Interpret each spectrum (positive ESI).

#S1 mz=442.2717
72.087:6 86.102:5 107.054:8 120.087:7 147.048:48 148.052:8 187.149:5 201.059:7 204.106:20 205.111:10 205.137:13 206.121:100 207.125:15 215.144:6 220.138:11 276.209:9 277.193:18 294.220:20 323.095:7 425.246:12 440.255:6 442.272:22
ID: Ion formula C25H36N3O4+; adduct and structure open. A better scan would help confirm this. Much of the strong signal is not assigned to this ion. tR 3.6 min.

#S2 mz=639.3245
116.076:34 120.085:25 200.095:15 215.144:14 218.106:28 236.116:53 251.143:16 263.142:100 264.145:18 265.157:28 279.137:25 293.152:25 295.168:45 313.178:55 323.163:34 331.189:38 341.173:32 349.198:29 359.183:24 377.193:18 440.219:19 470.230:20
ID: Best ion formula, uncertain: C30H47N4O11+. Confidence 0.64. tR 3.7 min.
Ranked candidates for C30H46N4O11 [M+H]+: CC(C)CC(NC(=O)C(NCC(=O)C(O)C(O)C(O)CO)C(C)O)C(=O)NC(Cc1ccccc1)C(=O)N1CCCC1C(=O)O (in silico) (0.14); other (0.86)
Peaks: 200.095 C9H14NO4+; 215.144 C15H19O+; 263.142 C14H19N2O3+; 265.157 C14H21N2O3+; 279.137 C14H19N2O4+; 293.152 C15H21N2O4+; 295.168 C15H23N2O4+; 313.178 C15H25N2O5+; 323.163 C16H23N2O5+; 331.189 C15H27N2O6+; 341.173 C16H25N2O6+

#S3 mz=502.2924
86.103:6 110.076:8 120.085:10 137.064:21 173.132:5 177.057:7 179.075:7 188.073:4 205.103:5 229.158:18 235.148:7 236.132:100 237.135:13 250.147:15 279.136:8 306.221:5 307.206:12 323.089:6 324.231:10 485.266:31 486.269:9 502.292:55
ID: Likely formula C27H39N3O6 ([M+H]+, ion C27H40N3O6+). Confidence 0.79. tR 3.7 min.
Ranked candidates for C27H39N3O6 [M+H]+: COc1cc(CCC(=O)NCCCCNCCCNC(=O)CCc2ccc(O)c(OC)c2)ccc1O (in silico) (0.07); COc1cc(CCC(=O)NCCCCN(CCCN)C(=O)CCc2ccc(O)c(OC)c2)ccc1O (in silico) (0.04); COc1ccc(CCC(=O)NCCCCNCCCNC(=O)CCc2ccc(OC)c(O)c2)cc1O (in silico) (0.03); other (0.86)
Peaks: 173.132 C13H17+; 177.057 C10H9O3+; 188.073 C11H10NO2+; 205.103 C16H13+; 235.148 C18H19+; 250.147 C14H20NO3+; 279.136 C14H19N2O4+; 306.221 C17H28N3O2+ loss of C10H12O4; 324.231 C17H30N3O3+ loss of C10H10O3; 485.266 C27H37N2O6+ loss of NH3; 502.292 C27H40N3O6+ precursor

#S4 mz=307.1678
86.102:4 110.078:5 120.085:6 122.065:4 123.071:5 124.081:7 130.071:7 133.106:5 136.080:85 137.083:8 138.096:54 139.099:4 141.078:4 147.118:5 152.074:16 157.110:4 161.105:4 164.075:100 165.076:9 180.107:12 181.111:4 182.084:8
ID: Best ion formula, uncertain: C16H23N2O4+. The call may need more than this one scan. Much of the strong signal is not assigned to this ion. tR 3.7 min.

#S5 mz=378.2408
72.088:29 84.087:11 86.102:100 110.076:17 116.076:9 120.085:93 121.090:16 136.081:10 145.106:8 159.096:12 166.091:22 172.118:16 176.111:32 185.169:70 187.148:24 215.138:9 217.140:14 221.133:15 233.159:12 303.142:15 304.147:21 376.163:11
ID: Best ion formula, uncertain: C20H32N3O4+. Much of the strong signal is not assigned to this ion. tR 3.7 min.

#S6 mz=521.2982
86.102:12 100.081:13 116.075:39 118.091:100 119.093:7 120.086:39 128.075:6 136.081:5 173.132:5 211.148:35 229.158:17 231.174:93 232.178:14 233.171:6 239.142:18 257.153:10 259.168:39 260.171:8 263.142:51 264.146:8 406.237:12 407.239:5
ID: Best ion formula, uncertain: C26H41N4O7+. Confidence 0.51. tR 3.8 min.
Peaks: 173.132 C13H17+; 211.148 C16H19+; 229.158 C11H21N2O3+; 239.142 C12H19N2O3+; 257.153 C12H21N2O4+; 259.168 C12H23N2O4+; 263.142 C14H19N2O3+; 406.237 C21H32N3O5+ loss of C5H9NO2

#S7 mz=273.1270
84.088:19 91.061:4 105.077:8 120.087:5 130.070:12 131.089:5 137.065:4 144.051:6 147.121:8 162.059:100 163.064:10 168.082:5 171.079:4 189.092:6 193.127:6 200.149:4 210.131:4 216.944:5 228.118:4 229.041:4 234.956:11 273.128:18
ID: Tentative formulas, best first: C12H21N2O3S+ 0.14. tR 3.8 min.

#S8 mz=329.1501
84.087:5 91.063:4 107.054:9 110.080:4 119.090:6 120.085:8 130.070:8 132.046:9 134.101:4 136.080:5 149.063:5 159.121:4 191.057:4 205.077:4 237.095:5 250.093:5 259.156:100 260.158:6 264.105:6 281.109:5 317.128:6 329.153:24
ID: Best ion formula, uncertain: C16H22N2NaO4+. Another ion of the same compound would help confirm this. Confidence 0.84. tR 3.8 min.
Peaks: 132.046 C8H6NO+ loss of C8H16NNaO3; 205.077 C14H9N2+ loss of C2H13NaO4; 329.153 C16H22N2NaO4+ precursor

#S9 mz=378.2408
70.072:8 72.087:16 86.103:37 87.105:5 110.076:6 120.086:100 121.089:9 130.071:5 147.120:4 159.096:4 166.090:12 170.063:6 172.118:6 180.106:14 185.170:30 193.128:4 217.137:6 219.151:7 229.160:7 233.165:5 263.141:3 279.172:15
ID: Ion formula C20H32N3O4+; adduct and structure open. A better scan would help confirm this. Much of the strong signal is not assigned to this ion. tR 3.8 min.

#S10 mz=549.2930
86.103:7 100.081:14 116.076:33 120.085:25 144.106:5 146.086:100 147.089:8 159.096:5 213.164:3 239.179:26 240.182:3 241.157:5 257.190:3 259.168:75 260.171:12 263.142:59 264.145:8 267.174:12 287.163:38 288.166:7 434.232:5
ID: Best ion formula, uncertain: C27H41N4O8+. Confidence 0.63. tR 3.8 min.
Peaks: 241.157 C12H21N2O3+; 259.168 C12H23N2O4+; 263.142 C14H19N2O3+; 267.174 C14H23N2O3+; 434.232 C22H32N3O6+ loss of C5H9NO2

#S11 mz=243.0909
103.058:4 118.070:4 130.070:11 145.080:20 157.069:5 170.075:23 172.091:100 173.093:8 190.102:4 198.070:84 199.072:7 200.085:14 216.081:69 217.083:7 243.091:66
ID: Best ion formula, uncertain: C12H11N4O2+. A better scan would help confirm this. Much of the strong signal is not assigned to this ion. tR 3.8 min.

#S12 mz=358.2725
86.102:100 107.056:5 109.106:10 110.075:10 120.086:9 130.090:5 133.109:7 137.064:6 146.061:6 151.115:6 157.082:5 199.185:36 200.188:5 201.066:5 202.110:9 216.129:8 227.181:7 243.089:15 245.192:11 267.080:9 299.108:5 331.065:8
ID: Best ion formula, uncertain: C18H36N3O4+. Much of the strong signal is not assigned to this ion. tR 3.8 min.

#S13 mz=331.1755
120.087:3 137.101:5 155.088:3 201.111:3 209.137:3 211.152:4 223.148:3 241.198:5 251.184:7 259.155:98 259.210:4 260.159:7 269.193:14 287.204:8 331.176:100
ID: Tentative formulas, best first: C20H27O2S+ 0.08. tR 3.9 min.

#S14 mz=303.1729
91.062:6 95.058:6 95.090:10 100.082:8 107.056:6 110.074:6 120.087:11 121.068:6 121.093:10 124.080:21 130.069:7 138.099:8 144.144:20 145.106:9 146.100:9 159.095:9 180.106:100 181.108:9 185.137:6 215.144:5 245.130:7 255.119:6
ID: Best ion formula, uncertain: C17H23N2O3+. A better scan would help confirm this. Much of the strong signal is not assigned to this ion. tR 3.9 min.

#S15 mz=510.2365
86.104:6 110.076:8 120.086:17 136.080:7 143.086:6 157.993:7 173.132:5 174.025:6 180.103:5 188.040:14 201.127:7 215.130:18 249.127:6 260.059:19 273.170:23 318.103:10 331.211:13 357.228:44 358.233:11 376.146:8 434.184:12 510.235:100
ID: Fragments with one fitting formula: 143.086 C11H11+. tR 3.9 min.

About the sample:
Sample origin: Mus musculus
Acquired on: impact
Study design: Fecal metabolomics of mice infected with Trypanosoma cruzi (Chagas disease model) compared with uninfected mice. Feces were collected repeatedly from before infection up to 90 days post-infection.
This injection: infection phase: post; extract: 50% methanol; health: healthy; method: LC-MS C18 positive ESI, maXis Impact; latitude and longitude as deposited: 32.84 N, 117.26 W; time: day 21 post-infection; treatment: uninfected control; material: feces
Accession: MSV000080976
